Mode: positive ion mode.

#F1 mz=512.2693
126.023  553; 133.102  207 = C10H13+; 157.101  267 = C12H13+; 159.119  231 = C9H19S+; 171.117  161 = C13H15+; 183.114  182; 185.132  254 = C14H17+; 199.150  277 = C12H23S+; 201.163  218 = C15H21+; 208.063  432 = C7H14NO4S+; 209.131  335 = C16H17+; 211.147  311 = C16H19+; 213.166  226 = C13H25S+; 215.178  221 = C16H23+; 225.161  156; 227.144  696 = C16H19O+; 227.178  304 = C17H23+; 239.178  246 = C18H23+; 319.243  359; 321.253  142; 337.252  1000 = C24H33O+; 462.267  850
Result: Tentative composition C26H42NO7S+. Retention 4.4 min.

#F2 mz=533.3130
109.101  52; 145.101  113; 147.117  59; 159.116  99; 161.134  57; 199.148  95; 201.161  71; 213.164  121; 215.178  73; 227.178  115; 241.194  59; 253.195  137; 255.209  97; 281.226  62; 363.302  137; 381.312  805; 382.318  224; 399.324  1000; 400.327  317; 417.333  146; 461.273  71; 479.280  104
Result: The ion is C27H49O8S+. Some main peaks are unassigned, so the spectrum may be mixed. Retention 4.9 min.

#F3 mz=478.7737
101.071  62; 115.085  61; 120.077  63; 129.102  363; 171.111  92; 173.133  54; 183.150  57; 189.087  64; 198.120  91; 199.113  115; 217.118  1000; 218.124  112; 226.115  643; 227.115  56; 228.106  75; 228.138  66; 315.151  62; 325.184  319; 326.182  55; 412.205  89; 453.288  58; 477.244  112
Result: Fragments with one fitting formula: 173.133 C13H17+, 115.085 C5H11N2O+, 101.071 C4H9N2O+. Retention 2.6 min.

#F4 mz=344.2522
110.063  87; 114.096  79; 120.076  135 = C3H10N3O2+; 129.101  131 = C6H13N2O+; 130.084  90; 136.074  120; 141.104  107; 183.114  107; 185.168  429; 187.139  123; 197.128  92 = C10H17N2O2+; 199.180  1000 = C11H23N2O+; 200.184  157; 201.100  89; 201.121  91; 215.101  83 = C9H15N2O4+; 215.145  83; 227.179  101; 228.168  82; 229.155  247 = C11H21N2O3+; 230.151  86; 231.169  239 = C11H23N2O3+
Result: C17H34N3O4+; most likely C17H33N3O4 as [M+H]+. No structure assigned. Retention 3.1 min.
Ranked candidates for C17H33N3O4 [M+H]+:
- Leu-Val-Leu, CC(C)CC(N)C(=O)NC(C(=O)NC(CC(C)C)C(=O)O)C(C)C, p=5%
- Leu-Leu-Val, CC(C)CC(N)C(=O)NC(CC(C)C)C(=O)NC(C(=O)O)C(C)C, p=5%
- Ile-Ile-Val, CCC(C)C(N)C(=O)NC(C(=O)NC(C(=O)O)C(C)C)C(C)CC, p=3%
- Ile-Leu-Val, CCC(C)C(N)C(=O)NC(CC(C)C)C(=O)NC(C(=O)O)C(C)C, p=3%
- something else, p=84%

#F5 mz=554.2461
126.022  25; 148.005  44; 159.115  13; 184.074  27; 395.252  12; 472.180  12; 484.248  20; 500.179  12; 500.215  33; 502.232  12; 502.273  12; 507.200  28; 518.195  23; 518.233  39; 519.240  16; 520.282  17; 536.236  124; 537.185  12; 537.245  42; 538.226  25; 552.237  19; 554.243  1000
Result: Mass differences fit H2O to 536.236, 3 H2O to 500.215. Formula candidates: C25H42NNaO9P+, score 0.21. Retention 4.3 min.

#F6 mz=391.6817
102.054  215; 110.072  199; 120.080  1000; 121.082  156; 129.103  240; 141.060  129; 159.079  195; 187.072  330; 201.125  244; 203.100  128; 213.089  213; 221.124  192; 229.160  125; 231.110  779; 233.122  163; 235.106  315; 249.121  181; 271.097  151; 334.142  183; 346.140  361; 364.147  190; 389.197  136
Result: Fragments with one fitting formula: 129.103 C6H13N2O+, 120.080 C8H10N+, 102.054 C4H8NO2+. Possible markers: 120.080 (phenylalanine immonium). Retention 2.9 min.

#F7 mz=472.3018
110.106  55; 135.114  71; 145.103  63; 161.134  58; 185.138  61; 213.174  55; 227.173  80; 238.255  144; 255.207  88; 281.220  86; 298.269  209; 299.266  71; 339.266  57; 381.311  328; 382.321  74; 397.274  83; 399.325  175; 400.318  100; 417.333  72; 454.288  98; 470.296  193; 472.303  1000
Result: Tentative composition C26H43NNaO5+. Retention 5.1 min.

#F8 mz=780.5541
146.983  272 = C2H5NaO4P+; 164.992  44 = C2H7NaO5P+; 184.073  1000; 185.076  70; 575.516  60; 597.478  124; 598.476  62; 721.470  80; 722.500  50; 780.564  64
Result: Tentative composition C42H80NNaO8P+. Likely class: Glycerophospholipids. Retention 5.3 min.

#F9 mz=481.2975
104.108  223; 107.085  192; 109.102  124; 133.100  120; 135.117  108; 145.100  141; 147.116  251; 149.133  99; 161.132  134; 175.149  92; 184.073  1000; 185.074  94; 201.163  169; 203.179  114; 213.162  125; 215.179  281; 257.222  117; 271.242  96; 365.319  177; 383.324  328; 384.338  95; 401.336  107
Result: Mass differences fit H3PO4 to 383.324. Fragments with one fitting formula: 161.132 C12H17+, 147.116 C11H15+, 145.100 C11H13+, 135.117 C10H15+, 109.102 C8H13+, 107.085 C8H11+, 104.108 C5H14NO+. Possible markers: 104.108 (choline). Retention 5.4 min.

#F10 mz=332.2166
114.068  52; 120.079  86 = C8H10N+; 128.104  88; 129.099  80; 132.104  117; 136.078  74; 138.099  56; 145.102  64 = C11H13+; 148.076  75 = C9H10NO+; 167.121  57; 173.128  1000 = C8H17N2O2+; 174.132  177; 175.118  58; 181.097  69 = C9H13N2O2+; 185.170  59; 197.127  59 = C10H17N2O2+; 201.123  125 = C9H17N2O3+; 204.118  58; 219.135  271 = C12H17N3O+•; 220.124  54; 223.159  54; 255.148  55
Result: Tentative composition C15H30N3O5+. Retention 2.9 min.
Ranked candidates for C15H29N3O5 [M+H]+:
- Thr-Val-Leu, CC(C)CC(NC(=O)C(NC(=O)C(N)C(C)O)C(C)C)C(=O)O, p=15%
- Ser-Leu-Leu, CC(C)CC(NC(=O)C(CC(C)C)NC(=O)C(N)CO)C(=O)O, p=9%
- Ser-Ile-Ile, CCC(C)C(NC(=O)C(NC(=O)C(N)CO)C(C)CC)C(=O)O, p=7%
- Ser-Ile-Leu, CCC(C)C(NC(=O)C(N)CO)C(=O)NC(CC(C)C)C(=O)O, p=3%
- something else, p=66%

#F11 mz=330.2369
110.072  129 = C5H8N3+; 118.088  57; 120.082  129; 129.096  96; 136.076  69 = C8H10NO+; 147.115  52; 154.070  64; 156.070  42; 171.152  138; 173.125  258; 183.117  68 = C14H15+; 185.165  1000 = C10H21N2O+; 186.171  87; 187.111  54 = C13H15O+; 199.143  66 = C10H19N2O2+; 201.126  55 = C14H17O+; 205.092  42; 213.161  125; 217.152  180; 218.148  45 = C9H20N3O3+; 231.169  44 = C11H23N2O3+; 307.096  49
Result: C16H32N3O4+; most likely C16H31N3O4 as [M+H]+. No structure assigned. Retention 2.8 min.
Ranked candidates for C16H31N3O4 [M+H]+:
- Leu-Val-Val, CC(C)CC(N)C(=O)NC(C(=O)NC(C(=O)O)C(C)C)C(C)C, p=34%
- Ile-Val-Val, CCC(C)C(N)C(=O)NC(C(=O)NC(C(=O)O)C(C)C)C(C)C, p=11%
- Val-Ile-Val, CCC(C)C(NC(=O)C(N)C(C)C)C(=O)NC(C(=O)O)C(C)C, p=9%
- Val-Leu-Val, CC(C)CC(NC(=O)C(N)C(C)C)C(=O)NC(C(=O)O)C(C)C, p=5%
- something else, p=41%

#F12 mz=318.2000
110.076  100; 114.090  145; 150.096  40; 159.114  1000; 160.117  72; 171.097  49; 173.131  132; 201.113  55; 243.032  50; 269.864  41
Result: Tentative composition C14H28N3O5+. A better scan would help confirm this. Retention 2.3 min.

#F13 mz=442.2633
111.096  55; 112.107  55; 131.001  49; 141.102  61 = C7H13N2O+; 146.054  49; 152.107  50 = C9H14NO+; 157.135  231; 169.096  130 = C8H13N2O2+; 185.130  442; 187.106  1000; 188.107  86; 205.057  51 = C5H9N4O5+; 213.164  55 = C16H21+; 214.164  50 = C9H20N5O+; 215.147  50; 234.097  47; 256.164  84 = C12H22N3O3+; 258.138  173; 283.180  70 = C18H23N2O+; 301.058  48; 333.809  53; 386.942  49
Result: C20H36N5O6+; most likely C20H35N5O6 as [M+H]+. No structure assigned. Retention 2.2 min.
Ranked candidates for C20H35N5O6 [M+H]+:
- CC(C)CC(NC(=O)C(C)N)C(=O)NC(C)C(=O)N1CCCC1C(=O)NC(C)C(=O)O (in silico), p=9%
- CCC(C)C(NC(=O)C(C)N)C(=O)NC(C)C(=O)N1CCCC1C(=O)NC(C)C(=O)O (in silico), p=3%
- something else, p=88%

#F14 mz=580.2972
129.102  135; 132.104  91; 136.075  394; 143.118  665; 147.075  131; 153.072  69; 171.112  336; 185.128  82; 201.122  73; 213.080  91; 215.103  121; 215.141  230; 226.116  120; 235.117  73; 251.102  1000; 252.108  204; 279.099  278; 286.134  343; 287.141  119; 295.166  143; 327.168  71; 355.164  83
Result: Fragments with one fitting formula: 147.075 C5H11N2O3+. Retention 3.0 min.

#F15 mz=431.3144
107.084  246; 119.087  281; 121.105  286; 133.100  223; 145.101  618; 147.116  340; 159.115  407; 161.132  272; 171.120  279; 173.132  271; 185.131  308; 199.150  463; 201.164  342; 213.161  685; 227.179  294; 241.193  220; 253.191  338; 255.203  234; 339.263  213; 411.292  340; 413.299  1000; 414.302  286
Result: The ion is C27H43O4+. A better scan would help confirm this. Retention 5.1 min.

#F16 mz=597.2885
126.021  366 = C2H8NO3S+; 163.152  150; 177.129  108; 184.070  142; 189.168  111 = C11H25S+; 199.148  74 = C15H19+; 201.160  403 = C10H21N2O2+; 203.180  81 = C15H23+; 208.064  333 = C7H14NO4S+; 215.141  83 = C15H19O+; 215.180  250 = C16H23+; 229.156  84 = C11H21N2O3+; 300.129  88; 302.138  89 = C17H20NO4+; 321.256  81; 339.262  204 = C19H35N2O3+; 464.177  116 = C20H34NO7S2+; 464.284  1000; 465.278  290; 466.286  183; 502.234  329; 504.228  76
Result: Tentatively Taurochenodeoxycholic acid 3-sulfate, CC(CCC(=O)NCCS(=O)(=O)O)C1CCC2C3C(O)CC4CC(OS(=O)(=O)O)CCC4(C)C3CCC12C or a related isomer (C26H45NO9S2, [M+NH4]+). Retention 4.1 min.
Ranked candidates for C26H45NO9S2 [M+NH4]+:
- Taurochenodeoxycholic acid 3-sulfate, CC(CCC(=O)NCCS(=O)(=O)O)C1CCC2C3C(O)CC4CC(OS(=O)(=O)O)CCC4(C)C3CCC12C, p=47%
- something else, p=53%

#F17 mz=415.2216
115.089  220; 129.102  183 = C6H13N2O+; 132.101  535 = C6H14NO2+; 140.066  322; 145.094  158; 157.132  173 = C8H17N2O+; 159.079  158; 169.136  290; 171.115  153; 182.131  173; 185.091  266 = C8H13N2O3+; 195.079  326 = C14H11O+; 197.128  232 = C10H17N2O2+; 198.120  269; 199.111  382 = C14H15O+; 203.139  408 = C9H19N2O3+; 217.118  622 = C9H17N2O4+; 226.118  1000 = C12H18O4+•; 227.121  236; 238.120  273 = C16H16NO+; 325.185  298; 394.209  170
Result: Tentative composition C23H31N2O5+. Retention 2.7 min.

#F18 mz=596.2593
120.082  106 = C8H10N+; 126.022  317 = C2H8NO3S+; 157.092  99; 159.121  69 = C9H19S+; 199.148  213 = C15H19+; 208.065  436; 209.131  152 = C16H17+; 211.146  119 = C16H19+; 213.159  121; 214.170  84; 215.139  251; 227.146  389 = C13H23OS+; 228.146  73; 229.158  113 = C16H21O+; 241.153  133; 241.193  132; 319.240  330 = C24H31+; 337.251  1000 = C24H33O+; 338.255  184; 462.267  816; 463.265  365; 464.271  116
Result: Tentatively 3-Sulfocholyltaurine, CC(CCC(=O)NCCS(=O)(=O)O)C1CCC2C3C(O)CC4CC(OS(=O)(=O)O)CCC4(C)C3CC(O)C12C or a related isomer (C26H45NO10S2, [M+H]+). Retention 3.8 min.
Ranked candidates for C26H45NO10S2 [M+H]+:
- 3-Sulfocholyltaurine, CC(CCC(=O)NCCS(=O)(=O)O)C1CCC2C3C(O)CC4CC(OS(=O)(=O)O)CCC4(C)C3CC(O)C12C, p=40%
- CC(CCC(=O)NCCS(=O)(=O)O)C1CCC2C3C(OS(=O)(=O)O)CC4CC(O)CCC4(C)C3CC(O)C12C, p=13%
- CC(CCC(=O)NCCS(=O)(=O)O)C1CCC2C3C(OS(=O)(=O)O)C(O)C4CC(O)CCC4(C)C3CCC12C, p=6%
- something else, p=41%

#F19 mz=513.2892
119.084  148 = C9H11+; 126.022  549; 131.083  121; 145.101  105 = C11H13+; 147.116  161 = C11H15+; 161.131  104; 173.133  147 = C13H17+; 185.134  198 = C11H21S+; 187.150  155 = C11H23S+; 199.146  303 = C15H19+; 208.063  391; 209.129  289; 211.148  160 = C16H19+; 213.164  339 = C16H21+; 225.165  193 = C14H25S+; 227.141  518 = C16H19O+; 227.185  181; 241.199  157 = C15H29S+; 319.240  369 = C24H31+; 337.252  899 = C24H33O+; 462.264  1000; 463.271  115
Result: Tentative composition C27H45O7S+. Likely class: Steroids and steroid derivatives. A better scan would help confirm this. Retention 4.5 min.
Ranked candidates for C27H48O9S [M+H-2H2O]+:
- 5beta-scymnol sulfate, CC(CCC(O)C(CO)COS(=O)(=O)O)C1CCC2C3C(O)CC4CC(O)CCC4(C)C3CC(O)C12C, p=32%
- something else, p=68%

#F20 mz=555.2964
161.136  51 = C9H21S+; 171.122  92; 184.067  87; 211.156  55; 213.160  57; 250.106  46; 253.188  56; 255.098  53; 281.226  86; 437.300  50; 439.310  89; 440.322  65; 455.314  814; 456.319  291; 457.327  423 = C27H46NaO4+; 458.331  152; 475.258  97; 475.337  1000 = C27H48NaO5+; 476.341  284; 502.246  47; 502.291  118; 504.297  61
Result: C27H48NaO8S+; most likely C27H48O8S as [M+Na]+. No structure assigned. Retention 4.9 min.

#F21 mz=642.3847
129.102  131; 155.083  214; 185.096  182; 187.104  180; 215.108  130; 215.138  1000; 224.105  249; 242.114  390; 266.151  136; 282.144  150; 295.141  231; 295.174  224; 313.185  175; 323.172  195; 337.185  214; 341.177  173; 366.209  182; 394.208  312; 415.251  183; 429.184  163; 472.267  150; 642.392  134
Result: No annotation. Retention 3.1 min.

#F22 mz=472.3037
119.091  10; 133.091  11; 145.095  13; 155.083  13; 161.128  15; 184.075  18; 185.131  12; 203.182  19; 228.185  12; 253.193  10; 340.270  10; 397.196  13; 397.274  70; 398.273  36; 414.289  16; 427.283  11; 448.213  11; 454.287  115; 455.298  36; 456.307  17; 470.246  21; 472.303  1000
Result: Tentative composition C26H43NNaO5+. Retention 5.1 min.

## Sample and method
Source given for the study: animalia
MS platform: maXis
Preparation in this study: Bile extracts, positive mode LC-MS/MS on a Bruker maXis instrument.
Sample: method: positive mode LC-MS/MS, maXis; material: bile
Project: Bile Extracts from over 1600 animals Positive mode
Keywords: Bile Acids, Animals, Bile Salts
